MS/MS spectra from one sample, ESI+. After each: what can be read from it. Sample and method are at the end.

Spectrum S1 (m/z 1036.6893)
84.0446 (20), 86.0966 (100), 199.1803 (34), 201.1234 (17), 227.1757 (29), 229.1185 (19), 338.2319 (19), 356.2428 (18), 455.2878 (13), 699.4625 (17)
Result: [M+H]+ of C53H93N7O13; a weak lead is Pumilacidin B, CC(C)CCCCCCCCCC1CC(=O)NC(CCC(=O)O)C(=O)NC(CC(C)C)C(=O)NC(CC(C)C)C(=O)NC(CC(C)C)C(=O)NC(CC(=O)O)C(=O)NC(CC(C)C)C(=O)NC(C(C)C)C(=O)O1 or something close to it. Class: Peptidomimetics. Elutes at 5.7 min.

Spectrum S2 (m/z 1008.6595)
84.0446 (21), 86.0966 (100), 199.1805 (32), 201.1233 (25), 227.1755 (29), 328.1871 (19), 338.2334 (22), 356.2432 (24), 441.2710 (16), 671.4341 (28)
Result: C51H90N7O13+; most likely C51H89N7O13 as [M+H]+. No structure assigned. Elutes at 5.7 min.
Possible structures for C51H89N7O13 [M+H]+ (probability): CC(C)CCCCCCCCC1CC(=O)NC(CCC(=O)O)C(=O)NC(CC(C)C)C(=O)NC(CC(C)C)C(=O)NC(C(C)C)C(=O)NC(CC(=O)O)C(=O)NC(CC(C)C)C(=O)NC(C(C)C)C(=O)O1 (0.27) | CCCCCCCCCCCC1CC(=O)NC(CCC(=O)O)C(=O)NC(CC(C)C)C(=O)NC(CC(C)C)C(=O)NC(C(C)C)C(=O)NC(CC(=O)O)C(=O)NC(CC(C)C)C(=O)NC(C(C)C)C(=O)O1 (in silico) (0.05) | CCC(C)CCCCCCCC1CC(=O)NC(CCC(=O)O)C(=O)NC(CC(C)C)C(=O)NC(CC(C)C)C(=O)NC(C(C)C)C(=O)NC(CC(=O)O)C(=O)NC(CC(C)C)C(=O)NC(C(C)C)C(=O)O1 (0.04) | not listed (0.64)

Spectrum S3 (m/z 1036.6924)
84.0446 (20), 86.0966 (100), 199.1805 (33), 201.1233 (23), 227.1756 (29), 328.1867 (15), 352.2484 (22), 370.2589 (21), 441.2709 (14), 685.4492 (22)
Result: Assigned ions: 227.1756 C12H23N2O2+, 201.1233 C9H17N2O3+, 199.1805 C11H23N2O+, 86.0966 C5H12N+, 84.0446 C4H6NO+. C53H94N7O13+; most likely C53H93N7O13 as [M+H]+. No structure assigned. Elutes at 5.7 min.
Possible structures for C53H93N7O13 [M+H]+ (probability): Surfactin C, CC(C)CCCCCCCCCC1CC(O)=NC(CCC(=O)O)C(O)=NC(CC(C)C)C(O)=NC(CC(C)C)C(O)=NC(C(C)C)C(O)=NC(CC(=O)O)C(O)=NC(CC(C)C)C(O)=NC(CC(C)C)C(=O)O1 (0.30) | CCCCCCCCCCCCC1CC(=O)NC(CCC(=O)O)C(=O)NC(CC(C)C)C(=O)NC(CC(C)C)C(=O)NC(C(C)C)C(=O)NC(CC(=O)O)C(=O)NC(CC(C)C)C(=O)NC(CC(C)C)C(=O)O1 (0.15) | CC(C)CCCCCCCCCCC1OC(=O)C(CC(C)C)NC(=O)C(CC(C)C)NC(=O)C(CC(=O)O)NC(=O)C(C(C)C)NC(=O)C(CC(C)C)NC(=O)C(CC(C)C)NC(=O)C(CCC(=O)O)NC1=O (0.07) | CCC(C)CCCCCCCCC1CC(O)=NC(CCC(=O)O)C(O)=NC(CC(C)C)C(O)=NC(CC(C)C)C(O)=NC(C(C)C)C(O)=NC(CC(=O)O)C(O)=NC(CC(C)C)C(O)=NC(CC(C)C)C(=O)O1 (0.06) | CCC(C)CCCCCCCCC1CC(=O)NC(CCC(=O)O)C(=O)NC(CC(C)C)C(=O)NC(CC(C)C)C(=O)NC(C(C)C)C(=O)NC(CC(=O)O)C(=O)NC(CC(C)C)C(=O)NC(C(C)CC)C(=O)O1 (0.05) | not listed (0.37)

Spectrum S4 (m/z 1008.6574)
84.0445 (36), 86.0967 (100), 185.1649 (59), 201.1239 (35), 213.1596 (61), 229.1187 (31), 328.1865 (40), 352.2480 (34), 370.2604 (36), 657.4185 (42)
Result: Main product ions: 328.1865 C15H26N3O5+, 213.1596 C11H21N2O2+, 201.1239 C9H17N2O3+, 185.1649 C10H21N2O+, 86.0967 C5H12N+, 84.0445 C4H6NO+. [M+H]+ of C51H89N7O13; a weak lead is Digyalipopeptide A, CC(C)CCCCCCCCCC1CC(=O)NC(CCC(=O)O)C(=O)NC(C(C)C)C(=O)NC(CC(=O)O)C(=O)NC(CC(C)C)C(=O)NC(C(C)C)C(=O)NC(CC(C)C)C(=O)NC(C(C)C)C(=O)O1 or something close to it. Elutes at 5.8 min.

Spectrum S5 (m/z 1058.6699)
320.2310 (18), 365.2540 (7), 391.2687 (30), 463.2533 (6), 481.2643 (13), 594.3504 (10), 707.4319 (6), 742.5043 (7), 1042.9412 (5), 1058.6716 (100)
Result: C53H93N7NaO13+; most likely C53H93N7O13 as [M+Na]+. No structure assigned. Elutes at 5.8 min.
Possible structures for C53H93N7O13 [M+Na]+ (probability): Surfactin C, CC(C)CCCCCCCCCC1CC(O)=NC(CCC(=O)O)C(O)=NC(CC(C)C)C(O)=NC(CC(C)C)C(O)=NC(C(C)C)C(O)=NC(CC(=O)O)C(O)=NC(CC(C)C)C(O)=NC(CC(C)C)C(=O)O1 (0.18) | CC(C)CCCCCCCCCCC1OC(=O)C(CC(C)C)NC(=O)C(CC(C)C)NC(=O)C(CC(=O)O)NC(=O)C(C(C)C)NC(=O)C(CC(C)C)NC(=O)C(CC(C)C)NC(=O)C(CCC(=O)O)NC1=O (0.10) | CCCCCCCCCCCCC1CC(=O)NC(CCC(=O)O)C(=O)NC(CC(C)C)C(=O)NC(CC(C)C)C(=O)NC(C(C)C)C(=O)NC(CC(=O)O)C(=O)NC(CC(C)C)C(=O)NC(CC(C)C)C(=O)O1 (0.07) | CCC(C)CCCCCCCCC1CC(O)=NC(CCC(=O)O)C(O)=NC(CC(C)C)C(O)=NC(CC(C)C)C(O)=NC(C(C)C)C(O)=NC(CC(=O)O)C(O)=NC(CC(C)C)C(O)=NC(CC(C)C)C(=O)O1 (0.06) | CCC(C)CCCCCCCCC1CC(=O)NC(CCC(=O)O)C(=O)NC(CC(C)C)C(=O)NC(CC(C)C)C(=O)NC(C(C)C)C(=O)NC(CC(=O)O)C(=O)NC(CC(C)C)C(=O)NC(C(C)CC)C(=O)O1 (0.05) | not listed (0.54)

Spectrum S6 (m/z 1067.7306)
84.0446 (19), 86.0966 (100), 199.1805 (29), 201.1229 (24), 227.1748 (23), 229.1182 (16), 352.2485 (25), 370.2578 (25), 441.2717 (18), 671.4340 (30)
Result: Peaks explained: 229.1182 C10H17N2O4+, 227.1748 C12H23N2O2+, 201.1229 C9H17N2O3+, 199.1805 C11H23N2O+, 86.0966 C5H12N+, 84.0446 C4H6NO+. C54H99N8O13+; most likely C54H95N7O13 as [M+NH4]+. No structure assigned. Elutes at 5.8 min.
Possible structures for C54H95N7O13 [M+NH4]+ (probability): Surfactin D, CC(C)CCCCCCCCCCC1CC(=O)NC(CCC(=O)O)C(=O)NC(CC(C)C)C(=O)NC(CC(C)C)C(=O)NC(C(C)C)C(=O)NC(CC(=O)O)C(=O)NC(CC(C)C)C(=O)NC(CC(C)C)C(=O)O1 (0.10) | not listed (0.90)

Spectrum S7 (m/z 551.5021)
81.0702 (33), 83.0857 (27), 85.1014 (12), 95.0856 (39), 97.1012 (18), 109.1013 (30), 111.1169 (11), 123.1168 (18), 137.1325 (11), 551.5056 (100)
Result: Peaks explained: 123.1168 C9H15+, 109.1013 C8H13+, 97.1012 C7H13+, 95.0856 C7H11+, 83.0857 C6H11+, 81.0702 C6H9+. Ion formula probably C35H67O4+. Elutes at 5.8 min.

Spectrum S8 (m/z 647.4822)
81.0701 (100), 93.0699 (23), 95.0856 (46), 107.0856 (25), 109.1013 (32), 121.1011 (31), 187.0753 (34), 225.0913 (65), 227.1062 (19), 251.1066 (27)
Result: Fragment formulas: 225.0913 C15H13O2+, 187.0753 C12H11O2+, 95.0856 C7H11+, 81.0701 C6H9+. Ion formula probably C46H63O2+. Elutes at 5.8 min.

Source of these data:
Organism: Bacillus subtilis
Acquired on: Q Exactive
Study: Bacillus-Fungus interaction IV
Keywords: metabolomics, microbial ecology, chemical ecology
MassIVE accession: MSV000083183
